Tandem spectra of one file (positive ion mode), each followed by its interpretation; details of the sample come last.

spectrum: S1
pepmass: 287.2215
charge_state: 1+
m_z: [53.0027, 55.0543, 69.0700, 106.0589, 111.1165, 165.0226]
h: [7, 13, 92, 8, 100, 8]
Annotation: Fragments with one fitting formula: 111.1165 C8H15+, 69.0700 C5H9+, 55.0543 C4H7+. No formula scored well. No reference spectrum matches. Observed at 1428 s.

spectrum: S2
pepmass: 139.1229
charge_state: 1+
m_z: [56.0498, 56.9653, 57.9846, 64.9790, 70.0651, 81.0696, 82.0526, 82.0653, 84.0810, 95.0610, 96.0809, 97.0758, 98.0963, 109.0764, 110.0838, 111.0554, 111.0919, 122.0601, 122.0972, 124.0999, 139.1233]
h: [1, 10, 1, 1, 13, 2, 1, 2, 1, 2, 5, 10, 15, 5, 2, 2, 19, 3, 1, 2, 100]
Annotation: Possibly a dimer of the ion at 70.0651. Fragments with one fitting formula: 111.0919 C6H11N2+, 109.0764 C6H9N2+, 98.0963 C6H12N+, 97.0758 C5H9N2+, 96.0809 C6H10N+, 84.0810 C5H10N+, 82.0653 C5H8N+, 81.0696 C6H9+, 70.0651 C4H8N+, 56.0498 C3H6N+. Often a marker: 70.0651 (proline immonium); isomers are possible. No formula scored well. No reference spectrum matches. Observed at 1423 s.

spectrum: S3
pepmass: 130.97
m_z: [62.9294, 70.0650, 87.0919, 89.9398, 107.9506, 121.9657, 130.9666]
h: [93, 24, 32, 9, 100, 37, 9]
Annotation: Reads as inorganic or metal-containing ion. Observed at 1426 s.

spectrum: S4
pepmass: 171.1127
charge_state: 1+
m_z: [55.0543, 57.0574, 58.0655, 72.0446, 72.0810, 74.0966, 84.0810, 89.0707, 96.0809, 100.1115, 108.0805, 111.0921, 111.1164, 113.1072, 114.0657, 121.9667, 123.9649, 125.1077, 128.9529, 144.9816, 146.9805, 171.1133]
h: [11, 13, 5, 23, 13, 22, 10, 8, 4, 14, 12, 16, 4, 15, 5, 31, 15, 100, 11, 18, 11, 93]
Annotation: Fragments with one fitting formula: 125.1077 C7H13N2+, 113.1072 C6H13N2+, 111.0921 C6H11N2+, 108.0805 C7H10N+, 89.0707 C3H9N2O+, 84.0810 C5H10N+, 74.0966 C4H12N+, 72.0810 C4H10N+, 72.0446 C3H6NO+, 55.0543 C4H7+. No formula scored well. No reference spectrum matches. Observed at 1421 s.

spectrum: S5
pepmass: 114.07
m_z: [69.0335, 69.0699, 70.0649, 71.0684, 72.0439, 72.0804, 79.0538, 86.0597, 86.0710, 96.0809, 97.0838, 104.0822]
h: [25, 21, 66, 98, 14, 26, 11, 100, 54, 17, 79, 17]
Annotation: No formula scored well. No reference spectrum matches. Observed at 1425 s.

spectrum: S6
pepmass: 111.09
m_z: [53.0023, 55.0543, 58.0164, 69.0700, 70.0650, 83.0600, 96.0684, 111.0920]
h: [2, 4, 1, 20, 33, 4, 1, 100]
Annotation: Fragments with one fitting formula: 83.0600 C4H7N2+, 70.0650 C4H8N+, 69.0700 C5H9+, 55.0543 C4H7+. Often a marker: 70.0650 (proline immonium); isomers are possible. No formula scored well. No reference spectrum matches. Observed at 1430 s.

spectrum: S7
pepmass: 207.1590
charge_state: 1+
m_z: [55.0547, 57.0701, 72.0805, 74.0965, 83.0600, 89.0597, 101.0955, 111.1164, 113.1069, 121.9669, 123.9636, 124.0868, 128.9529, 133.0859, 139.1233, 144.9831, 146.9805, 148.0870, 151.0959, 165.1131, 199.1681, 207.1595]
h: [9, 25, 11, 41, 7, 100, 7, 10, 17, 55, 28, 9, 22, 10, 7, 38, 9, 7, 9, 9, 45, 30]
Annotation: Fragments with one fitting formula: 165.1131 C8H13N4+, 148.0870 C8H10N3+, 139.1233 C8H15N2+, 133.0859 C6H13O3+, 124.0868 C6H10N3+, 113.1069 C6H13N2+, 89.0597 C4H9O2+, 83.0600 C4H7N2+, 74.0965 C4H12N+, 72.0805 C4H10N+, 57.0701 C4H9+. Often a marker: 89.0597 (polyethylene glycol unit); isomers are possible. No formula scored well. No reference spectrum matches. Observed at 1426 s.

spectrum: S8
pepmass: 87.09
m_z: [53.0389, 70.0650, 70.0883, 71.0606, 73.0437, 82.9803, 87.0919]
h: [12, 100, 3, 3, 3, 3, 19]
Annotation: Fragments with one fitting formula: 70.0650 C4H8N+. Often a marker: 70.0650 (proline immonium); isomers are possible. No formula scored well. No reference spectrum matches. Observed at 1431 s.

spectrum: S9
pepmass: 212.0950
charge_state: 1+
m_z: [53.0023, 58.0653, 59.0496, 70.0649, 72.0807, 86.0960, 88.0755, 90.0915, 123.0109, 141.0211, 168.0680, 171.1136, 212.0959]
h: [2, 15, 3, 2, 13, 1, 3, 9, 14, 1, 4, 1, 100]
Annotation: Fragments with one fitting formula: 90.0915 C4H12NO+, 88.0755 C4H10NO+, 72.0807 C4H10N+, 70.0649 C4H8N+, 59.0496 C3H7O+, 58.0653 C3H8N+. No formula scored well. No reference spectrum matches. Observed at 1423 s.

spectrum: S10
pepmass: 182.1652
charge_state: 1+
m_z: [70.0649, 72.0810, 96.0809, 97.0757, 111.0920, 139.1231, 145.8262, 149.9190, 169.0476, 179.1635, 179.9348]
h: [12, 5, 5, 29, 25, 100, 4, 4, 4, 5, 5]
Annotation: Fragments with one fitting formula: 139.1231 C8H15N2+, 111.0920 C6H11N2+, 97.0757 C5H9N2+, 70.0649 C4H8N+. No formula scored well. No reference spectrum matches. Observed at 1431 s.

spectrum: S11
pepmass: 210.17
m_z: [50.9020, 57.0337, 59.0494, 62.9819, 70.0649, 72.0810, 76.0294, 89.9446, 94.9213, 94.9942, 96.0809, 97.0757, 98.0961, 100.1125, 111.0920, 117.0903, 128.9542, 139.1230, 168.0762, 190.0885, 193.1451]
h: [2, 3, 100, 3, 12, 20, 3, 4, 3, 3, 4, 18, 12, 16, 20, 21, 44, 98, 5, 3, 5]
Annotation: Fragments with one fitting formula: 139.1230 C8H15N2+, 111.0920 C6H11N2+, 97.0757 C5H9N2+. No formula scored well. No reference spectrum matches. Observed at 1429 s.

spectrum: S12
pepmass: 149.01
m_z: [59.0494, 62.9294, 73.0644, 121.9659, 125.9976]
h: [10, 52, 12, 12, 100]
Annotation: No formula scored well. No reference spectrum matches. Observed at 1427 s.

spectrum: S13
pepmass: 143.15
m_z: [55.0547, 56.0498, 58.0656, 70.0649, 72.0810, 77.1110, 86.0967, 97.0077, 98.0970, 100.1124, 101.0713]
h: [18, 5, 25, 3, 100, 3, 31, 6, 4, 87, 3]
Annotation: Possibly a dimer of the ion at 72.0810. No formula scored well. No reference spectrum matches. Observed at 1424 s.

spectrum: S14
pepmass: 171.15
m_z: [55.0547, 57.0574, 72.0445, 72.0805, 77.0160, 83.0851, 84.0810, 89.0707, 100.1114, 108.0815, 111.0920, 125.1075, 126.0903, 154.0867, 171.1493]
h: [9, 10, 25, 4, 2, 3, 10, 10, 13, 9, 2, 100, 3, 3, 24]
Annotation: Fragments with one fitting formula: 125.1075 C7H13N2+, 89.0707 C3H9N2O+, 84.0810 C5H10N+, 72.0445 C3H6NO+, 55.0547 C4H7+. No formula scored well. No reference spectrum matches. Observed at 1431 s.

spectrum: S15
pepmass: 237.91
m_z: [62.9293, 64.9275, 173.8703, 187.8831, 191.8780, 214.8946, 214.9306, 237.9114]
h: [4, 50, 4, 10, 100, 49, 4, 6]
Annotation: Reads as inorganic or metal-containing ion. Observed at 1418 s.

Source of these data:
Sample origin: Homo sapiens
MS platform: Q Exactive
Study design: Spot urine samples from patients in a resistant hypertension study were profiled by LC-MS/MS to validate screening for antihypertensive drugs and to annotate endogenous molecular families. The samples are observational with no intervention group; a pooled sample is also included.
Method: pHILIC, Q Exactive, positive mode MS/MS
Material: urine
Extract: chloroform/methanol/water (1:3:1)
Smoking: NonSmoker
Clinical group: resistant hypertension patients
Study: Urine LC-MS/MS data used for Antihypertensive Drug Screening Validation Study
